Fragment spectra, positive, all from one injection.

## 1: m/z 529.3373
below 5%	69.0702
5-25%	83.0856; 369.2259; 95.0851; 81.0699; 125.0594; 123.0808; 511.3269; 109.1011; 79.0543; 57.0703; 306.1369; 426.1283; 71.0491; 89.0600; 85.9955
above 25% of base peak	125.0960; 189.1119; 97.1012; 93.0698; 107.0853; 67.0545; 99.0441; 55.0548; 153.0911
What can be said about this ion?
Ranked ion formulas (unconfirmed): C28H49O9+, score 0.64; C29H45N4O5+, score 0.34. The first would be C28H48O9 as [M+H]+. Under C28H49O9+: fragment formulas: 511.3269 C28H47O8+, 369.2259 C20H33O6+, 189.1119 C9H17O4+, 153.0911 C9H13O2+, 125.0960 C8H13O+, 125.0594 C7H9O2+, 123.0808 C8H11O+, 109.1011 C8H13+, 107.0853 C8H11+, 99.0441 C5H7O2+, 97.1012 C7H13+, 95.0851 C7H11+, 93.0698 C7H9+, 89.0600 C4H9O2+, 83.0856 C6H11+, 81.0699 C6H9+, 79.0543 C6H7+, 71.0491 C4H7O+, 69.0702 C5H9+, 67.0545 C5H7+, 57.0703 C4H9+, 55.0548 C4H7+. Elutes at 403 s.

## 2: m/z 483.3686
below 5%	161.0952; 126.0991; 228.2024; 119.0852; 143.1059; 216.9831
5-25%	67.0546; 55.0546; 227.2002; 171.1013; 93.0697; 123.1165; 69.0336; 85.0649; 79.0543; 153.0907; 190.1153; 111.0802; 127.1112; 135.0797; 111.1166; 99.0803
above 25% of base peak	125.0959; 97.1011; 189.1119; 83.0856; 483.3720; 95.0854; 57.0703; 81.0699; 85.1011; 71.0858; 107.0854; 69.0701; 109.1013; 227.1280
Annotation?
Low-mass fragments fit 171.1013 C9H15O3+, 125.0959 C8H13O+, 123.1165 C9H15+, 111.1166 C8H15+, 111.0802 C7H11O+, 109.1013 C8H13+, 107.0854 C8H11+, 99.0803 C6H11O+, 97.1011 C7H13+, 95.0854 C7H11+, 93.0697 C7H9+, 85.1011 C6H13+, 85.0649 C5H9O+, 83.0856 C6H11+, 81.0699 C6H9+, 79.0543 C6H7+, 71.0858 C5H11+, 69.0701 C5H9+, 69.0336 C4H5O+, 67.0546 C5H7+, 57.0703 C4H9+, 55.0546 C4H7+. Ranked ion formulas (unconfirmed): C28H51O6+, score 0.44. Elutes at 403 s.

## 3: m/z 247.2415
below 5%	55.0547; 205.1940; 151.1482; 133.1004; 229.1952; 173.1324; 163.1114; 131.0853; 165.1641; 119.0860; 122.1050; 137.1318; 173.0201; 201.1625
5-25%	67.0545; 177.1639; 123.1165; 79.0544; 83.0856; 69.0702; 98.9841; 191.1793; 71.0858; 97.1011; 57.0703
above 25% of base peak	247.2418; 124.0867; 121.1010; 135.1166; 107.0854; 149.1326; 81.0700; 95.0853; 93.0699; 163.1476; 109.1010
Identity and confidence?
The ion is C18H31+. Elutes at 409 s.
Peaks: 247.2418 = C18H31+ (precursor); 205.1940 = C15H25+ loss of C3H6; 191.1793 = C14H23+ loss of C4H8; 177.1639 = C13H21+ loss of C5H10; 163.1476 = C12H19+ loss of C6H12; 151.1482 = C11H19+ loss of C7H12; 149.1326 = C11H17+ loss of C7H14; 135.1166 = C10H15+; 133.1004 = C10H13+; 123.1165 = C9H15+; 121.1010 = C9H13+; 109.1010 = C8H13+; 107.0854 = C8H11+; 97.1011 = C7H13+; 95.0853 = C7H11+; 93.0699 = C7H9+; 83.0856 = C6H11+; 81.0700 = C6H9+; 79.0544 = C6H7+; 71.0858 = C5H11+; 69.0702 = C5H9+; 67.0545 = C5H7+; 57.0703 = C4H9+; 55.0547 = C4H7+

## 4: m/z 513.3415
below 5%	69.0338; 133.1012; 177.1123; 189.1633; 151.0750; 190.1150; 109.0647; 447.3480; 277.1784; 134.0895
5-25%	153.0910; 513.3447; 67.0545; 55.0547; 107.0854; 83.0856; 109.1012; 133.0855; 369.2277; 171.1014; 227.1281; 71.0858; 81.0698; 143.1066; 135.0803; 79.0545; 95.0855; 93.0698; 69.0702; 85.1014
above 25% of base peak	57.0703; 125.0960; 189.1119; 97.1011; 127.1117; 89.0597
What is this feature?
Best ion formula, uncertain: C28H49O8+. This ion alone may not settle the call. Elutes at 404 s.
Peaks: 513.3447 = C28H49O8+ (precursor); 369.2277 = C20H33O6+; 227.1281 = C12H19O4+; 189.1119 = C9H17O4+; 171.1014 = C9H15O3+; 153.0910 = C9H13O2+; 143.1066 = C8H15O2+; 135.0803 = C9H11O+; 127.1117 = C8H15O+; 125.0960 = C8H13O+; 109.1012 = C8H13+; 107.0854 = C8H11+; 97.1011 = C7H13+; 95.0855 = C7H11+; 93.0698 = C7H9+; 85.1014 = C6H13+; 83.0856 = C6H11+; 81.0698 = C6H9+; 79.0545 = C6H7+; 71.0858 = C5H11+; 69.0702 = C5H9+; 69.0338 = C4H5O+; 67.0545 = C5H7+; 57.0703 = C4H9+; 55.0547 = C4H7+

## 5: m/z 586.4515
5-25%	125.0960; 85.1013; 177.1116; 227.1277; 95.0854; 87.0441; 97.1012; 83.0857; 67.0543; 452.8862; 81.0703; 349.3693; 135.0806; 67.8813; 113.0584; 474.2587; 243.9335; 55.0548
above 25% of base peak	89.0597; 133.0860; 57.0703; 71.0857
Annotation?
Tentatively CCCCCCCCCCCOCCOCCOCCOCCOCCOCCOCCOCCOCCO or a related isomer (C29H60O10, [M+NH4]+). Class: Organooxygen compounds. Elutes at 400 s.
Structure candidates for C29H60O10 [M+NH4]+, most likely first: CCCCCCCCCCCOCCOCCOCCOCCOCCOCCOCCOCCOCCO 57%; none of these 43%
Peaks: 227.1277 = C12H19O4+; 177.1116 = C8H17O4+; 135.0806 = C9H11O+; 133.0860 = C6H13O3+; 125.0960 = C8H13O+; 97.1012 = C7H13+; 95.0854 = C7H11+; 89.0597 = C4H9O2+; 87.0441 = C4H7O2+; 85.1013 = C6H13+; 83.0857 = C6H11+; 81.0703 = C6H9+; 71.0857 = C5H11+; 67.0543 = C5H7+; 57.0703 = C4H9+; 55.0548 = C4H7+

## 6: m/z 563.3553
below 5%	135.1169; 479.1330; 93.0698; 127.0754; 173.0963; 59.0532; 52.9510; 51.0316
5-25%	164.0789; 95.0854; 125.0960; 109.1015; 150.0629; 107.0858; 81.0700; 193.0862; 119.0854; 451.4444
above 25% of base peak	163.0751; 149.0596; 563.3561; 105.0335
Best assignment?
Low-mass fragments fit 125.0960 C8H13O+, 119.0854 C9H11+, 109.1015 C8H13+, 107.0858 C8H11+, 95.0854 C7H11+, 81.0700 C6H9+. Ranked ion formulas (unconfirmed): C32H51O8+, score 0.18. Elutes at 410 s.

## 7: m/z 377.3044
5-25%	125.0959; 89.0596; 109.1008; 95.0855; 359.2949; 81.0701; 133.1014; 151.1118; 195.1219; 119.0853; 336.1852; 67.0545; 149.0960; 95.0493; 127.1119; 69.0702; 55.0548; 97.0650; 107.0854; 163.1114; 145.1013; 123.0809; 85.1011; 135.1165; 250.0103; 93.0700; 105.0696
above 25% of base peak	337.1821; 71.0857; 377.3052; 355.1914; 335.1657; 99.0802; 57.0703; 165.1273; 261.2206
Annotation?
Best ion formula, uncertain: C24H41O3+. Elutes at 416 s.
Peaks: 377.3052 = C24H41O3+ (precursor); 359.2949 = C24H39O2+ loss of H2O; 261.2206 = C18H29O+; 165.1273 = C11H17O+; 163.1114 = C11H15O+; 151.1118 = C10H15O+; 149.0960 = C10H13O+; 145.1013 = C11H13+; 135.1165 = C10H15+; 133.1014 = C10H13+; 127.1119 = C8H15O+; 125.0959 = C8H13O+; 123.0809 = C8H11O+; 119.0853 = C9H11+; 109.1008 = C8H13+; 107.0854 = C8H11+; 105.0696 = C8H9+; 99.0802 = C6H11O+; 97.0650 = C6H9O+; 95.0855 = C7H11+; 95.0493 = C6H7O+; 93.0700 = C7H9+; 85.1011 = C6H13+; 81.0701 = C6H9+; 71.0857 = C5H11+; 69.0702 = C5H9+; 67.0545 = C5H7+; 57.0703 = C4H9+; 55.0548 = C4H7+

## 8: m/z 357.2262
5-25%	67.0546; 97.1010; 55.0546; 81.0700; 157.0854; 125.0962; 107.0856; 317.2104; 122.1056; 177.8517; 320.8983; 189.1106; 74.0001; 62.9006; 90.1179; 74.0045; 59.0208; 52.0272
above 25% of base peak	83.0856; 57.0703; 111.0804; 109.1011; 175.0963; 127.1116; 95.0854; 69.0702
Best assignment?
Best ion formula, uncertain: C19H33O6+. Elutes at 398 s.
Peaks: 175.0963 = C8H15O4+; 157.0854 = C8H13O3+; 127.1116 = C8H15O+; 125.0962 = C8H13O+; 111.0804 = C7H11O+; 109.1011 = C8H13+; 107.0856 = C8H11+; 97.1010 = C7H13+; 95.0854 = C7H11+; 83.0856 = C6H11+; 81.0700 = C6H9+; 69.0702 = C5H9+; 67.0546 = C5H7+; 57.0703 = C4H9+; 55.0546 = C4H7+

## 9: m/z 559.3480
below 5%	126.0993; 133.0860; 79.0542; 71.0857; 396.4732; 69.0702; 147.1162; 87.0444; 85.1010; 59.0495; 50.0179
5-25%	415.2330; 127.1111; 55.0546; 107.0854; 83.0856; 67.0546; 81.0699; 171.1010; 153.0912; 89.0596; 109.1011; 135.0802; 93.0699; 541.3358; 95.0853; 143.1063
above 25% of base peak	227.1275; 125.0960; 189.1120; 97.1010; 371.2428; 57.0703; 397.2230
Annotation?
Best ion formula, uncertain: C29H51O10+. Elutes at 408 s.
Peaks: 541.3358 = C29H49O9+ loss of H2O; 415.2330 = C21H35O8+; 397.2230 = C21H33O7+; 371.2428 = C20H35O6+; 227.1275 = C12H19O4+; 189.1120 = C9H17O4+; 171.1010 = C9H15O3+; 153.0912 = C9H13O2+; 143.1063 = C8H15O2+; 135.0802 = C9H11O+; 133.0860 = C6H13O3+; 127.1111 = C8H15O+; 125.0960 = C8H13O+; 109.1011 = C8H13+; 107.0854 = C8H11+; 97.1010 = C7H13+; 95.0853 = C7H11+; 93.0699 = C7H9+; 89.0596 = C4H9O2+; 83.0856 = C6H11+; 81.0699 = C6H9+; 79.0542 = C6H7+; 67.0546 = C5H7+; 57.0703 = C4H9+; 55.0546 = C4H7+

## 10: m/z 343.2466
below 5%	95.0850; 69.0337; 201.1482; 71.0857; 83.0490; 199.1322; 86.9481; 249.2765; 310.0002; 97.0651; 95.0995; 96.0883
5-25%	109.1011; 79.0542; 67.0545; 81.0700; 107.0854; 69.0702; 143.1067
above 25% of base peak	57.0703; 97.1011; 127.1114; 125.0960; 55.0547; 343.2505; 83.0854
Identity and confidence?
Best ion formula, uncertain: C19H35O5+. Elutes at 405 s.
Peaks: 343.2505 = C19H35O5+ (precursor); 143.1067 = C8H15O2+; 127.1114 = C8H15O+; 125.0960 = C8H13O+; 109.1011 = C8H13+; 107.0854 = C8H11+; 97.1011 = C7H13+; 95.0850 = C7H11+; 83.0854 = C6H11+; 81.0700 = C6H9+; 79.0542 = C6H7+; 69.0702 = C5H9+; 67.0545 = C5H7+; 57.0703 = C4H9+; 55.0547 = C4H7+

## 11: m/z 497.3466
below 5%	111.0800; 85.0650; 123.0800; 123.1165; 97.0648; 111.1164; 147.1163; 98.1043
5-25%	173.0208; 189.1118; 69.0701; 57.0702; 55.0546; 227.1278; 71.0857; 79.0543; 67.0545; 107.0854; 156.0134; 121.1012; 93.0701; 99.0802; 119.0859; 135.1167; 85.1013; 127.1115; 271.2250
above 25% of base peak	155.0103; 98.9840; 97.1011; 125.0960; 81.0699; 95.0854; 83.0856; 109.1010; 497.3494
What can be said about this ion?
Low-mass fragments fit 135.1167 C10H15+, 127.1115 C8H15O+, 125.0960 C8H13O+, 121.1012 C9H13+, 119.0859 C9H11+, 109.1010 C8H13+, 107.0854 C8H11+, 99.0802 C6H11O+, 97.1011 C7H13+, 95.0854 C7H11+, 93.0701 C7H9+, 85.1013 C6H13+, 83.0856 C6H11+, 81.0699 C6H9+, 79.0543 C6H7+, 71.0857 C5H11+, 69.0701 C5H9+, 67.0545 C5H7+, 57.0702 C4H9+, 55.0546 C4H7+. Elutes at 414 s.

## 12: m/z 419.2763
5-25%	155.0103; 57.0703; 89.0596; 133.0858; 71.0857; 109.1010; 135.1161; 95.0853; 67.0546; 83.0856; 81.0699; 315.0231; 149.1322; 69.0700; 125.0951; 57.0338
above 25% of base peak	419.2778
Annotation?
Likely formula C23H40O5 ([M+Na]+, ion C23H40NaO5+). This ion alone may not settle the call. Elutes at 415 s.
Peaks: 419.2778 = C23H40NaO5+ (precursor); 149.1322 = C11H17+; 135.1161 = C10H15+; 125.0951 = C8H13O+; 109.1010 = C8H13+; 95.0853 = C7H11+; 83.0856 = C6H11+; 81.0699 = C6H9+; 71.0857 = C5H11+; 69.0700 = C5H9+; 67.0546 = C5H7+; 57.0703 = C4H9+; 57.0338 = C3H5O+

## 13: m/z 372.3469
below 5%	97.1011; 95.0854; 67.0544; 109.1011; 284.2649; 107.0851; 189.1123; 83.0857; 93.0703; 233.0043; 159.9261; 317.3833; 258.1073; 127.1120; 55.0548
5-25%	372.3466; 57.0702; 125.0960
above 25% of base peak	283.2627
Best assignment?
[M]+ of C22H46NO3; probably 2-hexadecanoyloxyethyl-(2-hydroxyethyl)-dimethylazanium, CCCCCCCCCCCCCCCC(=O)OCC[N+](C)(C)CCO or a near isomer. Elutes at 415 s.
Structure candidates for C22H46NO3 [M]+, most likely first: 2-hexadecanoyloxyethyl-(2-hydroxyethyl)-dimethylazanium, CCCCCCCCCCCCCCCC(=O)OCC[N+](C)(C)CCO 76%; none of these 24%
Peaks: 372.3466 = C22H46NO3+ (precursor); 283.2627 = C18H35O2+ loss of C4H11NO; 125.0960 = C8H13O+; 97.1011 = C7H13+; 95.0854 = C7H11+; 57.0702 = C4H9+

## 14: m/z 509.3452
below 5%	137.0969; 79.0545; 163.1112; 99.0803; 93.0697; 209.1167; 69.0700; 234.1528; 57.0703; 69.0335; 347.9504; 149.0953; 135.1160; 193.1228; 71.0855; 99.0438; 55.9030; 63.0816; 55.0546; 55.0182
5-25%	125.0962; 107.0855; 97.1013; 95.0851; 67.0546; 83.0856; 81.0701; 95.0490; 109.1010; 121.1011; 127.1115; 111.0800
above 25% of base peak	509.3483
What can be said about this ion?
Ranked ion formulas (unconfirmed): C29H49O7+, score 0.50. Under C29H49O7+: main product ions: 209.1167 C12H17O3+, 193.1228 C12H17O2+, 163.1112 C11H15O+, 149.0953 C10H13O+, 137.0969 C9H13O+, 135.1160 C10H15+, 127.1115 C8H15O+, 125.0962 C8H13O+, 121.1011 C9H13+, 111.0800 C7H11O+, 109.1010 C8H13+, 107.0855 C8H11+, 99.0803 C6H11O+, 99.0438 C5H7O2+, 97.1013 C7H13+, 95.0851 C7H11+, 95.0490 C6H7O+, 93.0697 C7H9+, 83.0856 C6H11+, 81.0701 C6H9+, 79.0545 C6H7+, 71.0855 C5H11+, 69.0700 C5H9+, 69.0335 C4H5O+, 67.0546 C5H7+, 57.0703 C4H9+, 55.0546 C4H7+, 55.0182 C3H3O+. Elutes at 400 s.

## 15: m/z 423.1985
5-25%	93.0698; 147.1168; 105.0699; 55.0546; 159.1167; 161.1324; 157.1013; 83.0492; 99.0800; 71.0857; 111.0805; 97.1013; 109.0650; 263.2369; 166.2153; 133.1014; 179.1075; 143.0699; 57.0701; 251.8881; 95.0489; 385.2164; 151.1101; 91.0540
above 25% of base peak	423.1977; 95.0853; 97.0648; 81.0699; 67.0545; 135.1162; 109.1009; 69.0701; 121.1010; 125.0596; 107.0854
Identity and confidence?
Likely formula C20H32O8 ([M+Na]+, ion C20H32NaO8+). Class: Carboxylic acids and derivatives. This ion alone may not settle the call. Elutes at 407 s.
Peaks: 423.1977 = C20H32NaO8+ (precursor); 161.1324 = C12H17+; 159.1167 = C12H15+; 157.1013 = C12H13+; 151.1101 = C8H16NaO+; 147.1168 = C11H15+; 143.0699 = C7H11O3+; 135.1162 = C10H15+; 133.1014 = C10H13+; 125.0596 = C7H9O2+; 121.1010 = C9H13+; 111.0805 = C7H11O+; 109.1009 = C8H13+; 109.0650 = C7H9O+; 107.0854 = C8H11+; 105.0699 = C8H9+; 99.0800 = C6H11O+; 97.1013 = C7H13+; 97.0648 = C6H9O+; 95.0853 = C7H11+; 95.0489 = C6H7O+; 93.0698 = C7H9+; 91.0540 = C7H7+; 83.0492 = C5H7O+; 81.0699 = C6H9+; 71.0857 = C5H11+; 69.0701 = C5H9+; 67.0545 = C5H7+; 57.0701 = C4H9+; 55.0546 = C4H7+

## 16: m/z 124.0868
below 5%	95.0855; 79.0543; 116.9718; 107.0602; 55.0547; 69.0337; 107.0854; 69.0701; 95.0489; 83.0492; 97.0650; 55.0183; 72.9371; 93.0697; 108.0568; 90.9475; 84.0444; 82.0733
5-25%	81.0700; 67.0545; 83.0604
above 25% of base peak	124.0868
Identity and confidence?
The ion is C6H10N3+. Elutes at 408 s.

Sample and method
Source: Homo sapiens
Instrument: Q Exactive
Material: stool
Treatment: sleep restriction/sleep loss
Method: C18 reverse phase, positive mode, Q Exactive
Time: visit 2
Extract: ethanol-water (9:1)
Dataset: ONR Primary - Stool
